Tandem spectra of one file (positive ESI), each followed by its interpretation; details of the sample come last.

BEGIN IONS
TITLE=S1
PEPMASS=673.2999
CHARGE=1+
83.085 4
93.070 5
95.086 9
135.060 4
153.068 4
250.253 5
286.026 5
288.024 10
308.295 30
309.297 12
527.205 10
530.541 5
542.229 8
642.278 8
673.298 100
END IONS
Composition C38H42N4NaO6+; not identified further. This ion alone may not settle the call. Retention time: 11.8 min.

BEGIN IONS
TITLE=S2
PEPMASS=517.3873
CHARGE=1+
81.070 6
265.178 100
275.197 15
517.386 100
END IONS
Fragments: 265.178 C14H26NaO3+, 81.070 C6H9+. Likely formula C30H54O5 ([M+Na]+, ion C30H54NaO5+). (p = 0.83). Retention time: 11.8 min.

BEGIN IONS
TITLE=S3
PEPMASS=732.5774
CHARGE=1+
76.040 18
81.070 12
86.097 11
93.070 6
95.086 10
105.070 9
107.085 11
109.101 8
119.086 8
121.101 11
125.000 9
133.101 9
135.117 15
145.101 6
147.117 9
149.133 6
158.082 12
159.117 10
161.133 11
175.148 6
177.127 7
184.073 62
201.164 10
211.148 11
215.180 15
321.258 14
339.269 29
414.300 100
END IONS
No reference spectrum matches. No confident formula. By mass alone: 161.133 C12H17+, 159.117 C12H15+, 158.082 C7H12NO3+, 107.085 C8H11+, 95.086 C7H11+, 86.097 C5H12N+, 81.070 C6H9+, 76.040 C2H6NO2+. Retention time: 11.8 min.

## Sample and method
Listed for the study as a whole: Homo sapiens, Solanum lycopersicum
Acquired on: Q Exactive
Preparation in this study: Extraction in 70/30 MeOH/water, Oasis HLB SPE, resuspended with amitriptyline internal standard. UHPLC Kinetex C18 or C18 polar column, water/acetonitrile with formic acid, Q Exactive positive mode, data-dependent MS2.
Group: mixture percent fecal 1_fecal 2_tomato_serum: 40_20_20_20
Material: mixture of extracts
Method: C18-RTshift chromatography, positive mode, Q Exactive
Extract: 70/30 methanol/water, SPE
Study: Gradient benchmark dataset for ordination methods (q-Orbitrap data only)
